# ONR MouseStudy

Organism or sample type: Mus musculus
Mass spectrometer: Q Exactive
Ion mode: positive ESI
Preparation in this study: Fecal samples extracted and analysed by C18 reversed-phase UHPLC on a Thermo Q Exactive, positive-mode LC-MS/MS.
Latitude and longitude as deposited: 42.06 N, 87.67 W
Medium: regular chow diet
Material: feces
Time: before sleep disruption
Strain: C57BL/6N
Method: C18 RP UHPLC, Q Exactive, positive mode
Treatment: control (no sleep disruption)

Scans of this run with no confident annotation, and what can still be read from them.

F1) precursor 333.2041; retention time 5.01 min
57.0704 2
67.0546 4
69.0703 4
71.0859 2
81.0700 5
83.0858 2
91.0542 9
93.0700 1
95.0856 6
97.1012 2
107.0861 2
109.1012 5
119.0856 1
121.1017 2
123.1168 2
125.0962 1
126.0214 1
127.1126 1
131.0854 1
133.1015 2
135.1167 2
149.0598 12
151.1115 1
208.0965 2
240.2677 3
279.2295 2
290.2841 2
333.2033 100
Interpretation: Best ion formula, uncertain: C18H30NaO4+.
Peak formulas, by exact mass: 57.0704 C4H9+; 67.0546 C5H7+; 69.0703 C5H9+; 71.0859 C5H11+; 81.0700 C6H9+; 83.0858 C6H11+; 91.0542 C7H7+; 93.0700 C7H9+; 95.0856 C7H11+; 97.1012 C7H13+; 107.0861 C8H11+; 109.1012 C8H13+; 119.0856 C9H11+; 121.1017 C9H13+; 123.1168 C9H15+; 125.0962 C8H13O+; 127.1126 C8H15O+; 131.0854 C10H11+; 133.1015 C10H13+; 135.1167 C10H15+; 149.0598 C9H9O2+; 151.1115 C10H15O+; 333.2033 precursor

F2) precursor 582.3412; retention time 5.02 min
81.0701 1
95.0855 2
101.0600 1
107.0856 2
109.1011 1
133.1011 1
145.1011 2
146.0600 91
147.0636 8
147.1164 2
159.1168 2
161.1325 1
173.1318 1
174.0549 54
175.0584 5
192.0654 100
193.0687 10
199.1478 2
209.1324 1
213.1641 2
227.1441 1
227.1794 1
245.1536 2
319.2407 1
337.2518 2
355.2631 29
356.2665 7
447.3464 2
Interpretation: Ion C34H48NO7+, likely [M+H]+ of C34H47NO7; structure open. Class: Steroids and steroid derivatives. A better scan would help confirm this.
Possible structures for C34H47NO7 [M+H]+ (probability): CC(CCC(=O)O)C1CCC2C3C(O)CC4CC(OC(=O)CC5C(=O)Nc6ccccc65)CCC4(C)C3CC(O)C12C (in silico), p=0.15; other, p=0.85
Peak formulas, by exact mass: 146.0600 C9H8NO+; 174.0549 C10H8NO2+; 192.0654 C10H10NO3+; 355.2631 C24H35O2+

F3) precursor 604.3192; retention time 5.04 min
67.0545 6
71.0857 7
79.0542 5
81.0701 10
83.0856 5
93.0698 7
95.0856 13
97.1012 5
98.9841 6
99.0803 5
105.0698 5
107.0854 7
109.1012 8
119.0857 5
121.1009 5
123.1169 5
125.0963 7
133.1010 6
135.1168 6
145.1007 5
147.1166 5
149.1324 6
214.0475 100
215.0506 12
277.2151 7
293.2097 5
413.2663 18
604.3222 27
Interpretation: Best ion formula, uncertain: C34H47NNaO7+. A better scan would help confirm this.
Possible structures for C34H47NO7 [M+Na]+ (probability): CC(CCC(=O)O)C1CCC2C3C(O)CC4CC(OC(=O)CC5C(=O)Nc6ccccc65)CCC4(C)C3CC(O)C12C (in silico), p=0.12; other, p=0.88
Peak formulas, by exact mass: 67.0545 C5H7+; 71.0857 C5H11+; 79.0542 C6H7+; 81.0701 C6H9+; 83.0856 C6H11+; 93.0698 C7H9+; 95.0856 C7H11+; 97.1012 C7H13+; 99.0803 C6H11O+; 105.0698 C8H9+; 107.0854 C8H11+; 109.1012 C8H13+; 119.0857 C9H11+; 121.1009 C9H13+; 123.1169 C9H15+; 125.0963 C8H13O+; 133.1010 C10H13+; 135.1168 C10H15+; 145.1007 C11H13+; 147.1166 C11H15+; 149.1324 C11H17+; 214.0475 C10H9NNaO3+; 604.3222 precursor

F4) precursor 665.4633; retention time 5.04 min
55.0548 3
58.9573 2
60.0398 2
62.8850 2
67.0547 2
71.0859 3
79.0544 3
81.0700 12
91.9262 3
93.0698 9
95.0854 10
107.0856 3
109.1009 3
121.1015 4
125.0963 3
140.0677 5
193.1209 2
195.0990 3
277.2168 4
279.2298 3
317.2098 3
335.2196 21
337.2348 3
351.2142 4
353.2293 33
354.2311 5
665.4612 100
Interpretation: Ion C36H66NaO9+, likely [M+Na]+ of C36H66O9; structure open.
Peak formulas, by exact mass: 55.0548 C4H7+; 67.0547 C5H7+; 71.0859 C5H11+; 79.0544 C6H7+; 81.0700 C6H9+; 93.0698 C7H9+; 95.0854 C7H11+; 107.0856 C8H11+; 109.1009 C8H13+; 121.1015 C9H13+; 125.0963 C8H13O+; 195.0990 C9H16NaO3+; 277.2168 C18H29O2+; 353.2293 C18H34NaO5+; 665.4612 precursor

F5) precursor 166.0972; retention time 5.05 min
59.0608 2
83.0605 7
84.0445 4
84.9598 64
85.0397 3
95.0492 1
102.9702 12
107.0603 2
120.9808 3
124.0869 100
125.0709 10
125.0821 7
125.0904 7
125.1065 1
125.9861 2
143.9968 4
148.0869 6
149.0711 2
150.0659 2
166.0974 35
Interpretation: Ion C8H12N3O+, likely [M+H]+ of C8H11N3O; structure open.
Possible structures for C8H11N3O [M+H]+ (probability): N-(2,4-diaminophenyl)acetamide, CC(=O)Nc1ccc(N)cc1N, p=0.08; CC(=O)Nc1cnc(C)nc1C (in silico), p=0.05; N-(2,5-dimethylpyrimidin-4-yl)acetamide, CC(=O)Nc1nc(C)ncc1C (in silico), p=0.03; other, p=0.84
Peak formulas, by exact mass: 83.0605 C4H7N2+ loss of C4H5NO; 124.0869 C6H10N3+ loss of C2H2O; 125.0709 C6H9N2O+ loss of C2H3N; 148.0869 C8H10N3+ loss of H2O; 166.0974 precursor

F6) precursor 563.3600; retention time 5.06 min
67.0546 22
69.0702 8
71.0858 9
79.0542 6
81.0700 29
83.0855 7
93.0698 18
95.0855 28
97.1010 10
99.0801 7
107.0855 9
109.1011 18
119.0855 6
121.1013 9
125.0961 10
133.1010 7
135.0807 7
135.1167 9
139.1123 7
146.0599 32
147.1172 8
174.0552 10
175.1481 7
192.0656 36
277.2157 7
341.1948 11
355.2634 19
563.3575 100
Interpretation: Low-mass fragments fit 147.1172 C11H15+, 139.1123 C9H15O+, 135.1167 C10H15+, 133.1010 C10H13+, 121.1013 C9H13+, 119.0855 C9H11+, 109.1011 C8H13+, 107.0855 C8H11+, 97.1010 C7H13+, 95.0855 C7H11+, 93.0698 C7H9+, 83.0855 C6H11+, 81.0700 C6H9+, 79.0542 C6H7+, 71.0858 C5H11+, 69.0702 C5H9+, 67.0546 C5H7+. No confident formula. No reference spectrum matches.

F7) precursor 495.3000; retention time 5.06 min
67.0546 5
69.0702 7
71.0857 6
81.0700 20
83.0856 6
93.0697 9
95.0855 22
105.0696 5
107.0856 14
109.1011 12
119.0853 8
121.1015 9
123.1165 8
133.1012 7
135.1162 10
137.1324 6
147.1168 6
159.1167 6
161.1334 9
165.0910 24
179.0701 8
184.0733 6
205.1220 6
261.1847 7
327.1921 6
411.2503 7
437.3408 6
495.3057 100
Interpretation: Low-mass fragments fit 161.1334 C12H17+, 159.1167 C12H15+, 147.1168 C11H15+, 137.1324 C10H17+, 135.1162 C10H15+, 133.1012 C10H13+, 123.1165 C9H15+, 121.1015 C9H13+, 119.0853 C9H11+, 109.1011 C8H13+, 107.0856 C8H11+, 105.0696 C8H9+, 95.0855 C7H11+, 93.0697 C7H9+, 83.0856 C6H11+, 81.0700 C6H9+, 71.0857 C5H11+, 69.0702 C5H9+, 67.0546 C5H7+. No confident formula. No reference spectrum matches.

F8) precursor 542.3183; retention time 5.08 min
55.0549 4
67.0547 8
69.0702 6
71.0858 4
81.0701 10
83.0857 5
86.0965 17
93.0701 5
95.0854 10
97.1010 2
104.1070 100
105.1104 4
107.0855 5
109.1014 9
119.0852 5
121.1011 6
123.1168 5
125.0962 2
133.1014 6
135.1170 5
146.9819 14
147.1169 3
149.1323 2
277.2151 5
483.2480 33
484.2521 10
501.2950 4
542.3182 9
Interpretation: Ion C26H50NNaO7P+, likely [M+Na]+ of C26H50NO7P; structure open. A better scan would help confirm this.
Peak formulas, by exact mass: 55.0549 C4H7+; 67.0547 C5H7+; 69.0702 C5H9+; 81.0701 C6H9+; 83.0857 C6H11+; 86.0965 C5H12N+; 93.0701 C7H9+; 95.0854 C7H11+; 104.1070 C5H14NO+; 107.0855 C8H11+; 109.1014 C8H13+; 119.0852 C9H11+; 121.1011 C9H13+; 123.1168 C9H15+; 133.1014 C10H13+; 135.1170 C10H15+; 146.9819 C2H5NaO4P+; 483.2480 C23H41NaO7P+ loss of C3H9N; 542.3182 precursor

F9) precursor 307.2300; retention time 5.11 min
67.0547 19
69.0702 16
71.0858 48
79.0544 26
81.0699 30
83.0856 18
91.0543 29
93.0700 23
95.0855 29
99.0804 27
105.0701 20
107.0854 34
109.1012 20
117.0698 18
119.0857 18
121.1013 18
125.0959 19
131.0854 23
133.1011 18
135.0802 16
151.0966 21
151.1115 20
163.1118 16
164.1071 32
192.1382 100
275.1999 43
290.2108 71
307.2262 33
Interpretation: Low-mass fragments fit 107.0854 C8H11+, 105.0701 C8H9+, 95.0855 C7H11+, 93.0700 C7H9+, 91.0543 C7H7+, 83.0856 C6H11+, 81.0699 C6H9+, 79.0544 C6H7+, 71.0858 C5H11+, 69.0702 C5H9+, 67.0547 C5H7+. Often a marker: 91.0543 (benzyl or tropylium); isomers are possible. No confident formula. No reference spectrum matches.

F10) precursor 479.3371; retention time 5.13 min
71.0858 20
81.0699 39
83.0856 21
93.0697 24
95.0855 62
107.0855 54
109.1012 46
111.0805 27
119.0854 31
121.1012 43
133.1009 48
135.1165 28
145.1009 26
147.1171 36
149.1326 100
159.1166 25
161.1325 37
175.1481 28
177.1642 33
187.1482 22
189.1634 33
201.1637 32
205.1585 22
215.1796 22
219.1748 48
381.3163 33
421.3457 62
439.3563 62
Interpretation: Ion C28H47O6+, likely [M+H]+ of C28H46O6; structure open. A better scan would help confirm this.
Peak formulas, by exact mass: 71.0858 C5H11+; 81.0699 C6H9+; 83.0856 C6H11+; 93.0697 C7H9+; 95.0855 C7H11+; 107.0855 C8H11+; 109.1012 C8H13+; 111.0805 C7H11O+; 119.0854 C9H11+; 121.1012 C9H13+; 133.1009 C10H13+; 135.1165 C10H15+; 145.1009 C11H13+; 147.1171 C11H15+; 149.1326 C11H17+; 159.1166 C12H15+; 161.1325 C12H17+; 175.1481 C13H19+; 177.1642 C13H21+; 187.1482 C14H19+; 189.1634 C14H21+; 201.1637 C15H21+; 205.1585 C14H21O+; 215.1796 C16H23+; 219.1748 C15H23O+; 381.3163 C27H41O+ loss of CH6O5

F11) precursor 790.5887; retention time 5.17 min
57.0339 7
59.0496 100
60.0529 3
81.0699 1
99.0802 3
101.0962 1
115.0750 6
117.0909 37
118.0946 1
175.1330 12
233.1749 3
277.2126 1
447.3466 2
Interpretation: Likely CC(O)COC(C)COC(C)COC(C)COC(C)COC(C)COC(C)COC(C)COC(C)COC(C)COC(C)COC(C)COC(C)CO (C39H80O14, [M+NH4]+).
Possible structures for C39H80O14 [M+NH4]+ (probability): CC(O)COC(C)COC(C)COC(C)COC(C)COC(C)COC(C)COC(C)COC(C)COC(C)COC(C)COC(C)COC(C)CO, p=0.77; other, p=0.23
Peak formulas, by exact mass: 57.0339 C3H5O+; 59.0496 C3H7O+; 115.0750 C6H11O2+; 117.0909 C6H13O2+; 175.1330 C9H19O3+

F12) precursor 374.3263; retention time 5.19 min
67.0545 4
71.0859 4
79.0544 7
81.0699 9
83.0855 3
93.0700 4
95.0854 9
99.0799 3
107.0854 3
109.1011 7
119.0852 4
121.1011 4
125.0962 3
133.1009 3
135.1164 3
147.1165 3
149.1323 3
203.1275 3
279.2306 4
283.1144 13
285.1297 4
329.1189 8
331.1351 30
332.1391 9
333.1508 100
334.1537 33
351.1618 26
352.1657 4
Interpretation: Low-mass fragments fit 109.1011 C8H13+, 95.0854 C7H11+, 81.0699 C6H9+, 79.0544 C6H7+. No confident formula. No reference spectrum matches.

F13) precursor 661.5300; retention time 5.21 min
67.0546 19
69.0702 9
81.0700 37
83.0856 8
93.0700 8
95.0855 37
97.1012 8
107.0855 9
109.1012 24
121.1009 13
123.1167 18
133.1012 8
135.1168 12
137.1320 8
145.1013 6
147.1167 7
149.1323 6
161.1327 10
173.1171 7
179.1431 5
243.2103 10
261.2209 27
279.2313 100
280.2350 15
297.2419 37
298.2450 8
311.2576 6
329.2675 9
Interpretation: Low-mass fragments fit 161.1327 C12H17+, 149.1323 C11H17+, 147.1167 C11H15+, 145.1013 C11H13+, 137.1320 C10H17+, 135.1168 C10H15+, 133.1012 C10H13+, 123.1167 C9H15+, 121.1009 C9H13+, 109.1012 C8H13+, 107.0855 C8H11+, 97.1012 C7H13+, 95.0855 C7H11+, 93.0700 C7H9+, 83.0856 C6H11+, 81.0700 C6H9+, 69.0702 C5H9+, 67.0546 C5H7+. Candidate ion formulas, none certain: C43H69N2O3+ 0.11. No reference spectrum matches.

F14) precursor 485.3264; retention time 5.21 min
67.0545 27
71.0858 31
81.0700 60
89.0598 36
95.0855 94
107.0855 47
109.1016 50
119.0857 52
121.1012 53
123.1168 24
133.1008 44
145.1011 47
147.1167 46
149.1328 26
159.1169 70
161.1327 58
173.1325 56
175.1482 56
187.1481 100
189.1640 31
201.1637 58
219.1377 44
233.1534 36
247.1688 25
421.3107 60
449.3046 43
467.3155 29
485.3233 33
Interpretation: Neutral losses: H2O to 467.3155, 2 H2O to 449.3046, CH2O2 + H2O to 421.3107. Low-mass fragments fit 173.1325 C13H17+, 161.1327 C12H17+, 159.1169 C12H15+, 149.1328 C11H17+, 147.1167 C11H15+, 145.1011 C11H13+, 133.1008 C10H13+, 123.1168 C9H15+, 121.1012 C9H13+, 119.0857 C9H11+, 109.1016 C8H13+, 107.0855 C8H11+, 95.0855 C7H11+, 89.0598 C4H9O2+, 81.0700 C6H9+, 71.0858 C5H11+, 67.0545 C5H7+. Often a marker: 89.0598 (polyethylene glycol unit); isomers are possible. No confident formula. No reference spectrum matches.

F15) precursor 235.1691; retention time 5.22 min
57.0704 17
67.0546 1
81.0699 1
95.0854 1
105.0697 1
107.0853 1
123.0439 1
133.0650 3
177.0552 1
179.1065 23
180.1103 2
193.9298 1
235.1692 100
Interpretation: Likely 3,5-Ditert-butyl-4-hydroxybenzaldehyde, CC(C)(C)c1cc(C=O)cc(C(C)(C)C)c1O (C15H22O2, [M+H]+).
Possible structures for C15H22O2 [M+H]+ (probability): 3,5-Ditert-butyl-4-hydroxybenzaldehyde, CC(C)(C)c1cc(C=O)cc(C(C)(C)C)c1O, p=0.87; 3,5-Di-tert-butylsalicylaldehyde, CC(C)(C)c1cc(C=O)c(O)c(C(C)(C)C)c1, p=0.06; other, p=0.07
Peak formulas, by exact mass: 57.0704 C4H9+; 133.0650 C9H9O+; 179.1065 C11H15O2+ loss of C4H8; 235.1692 precursor
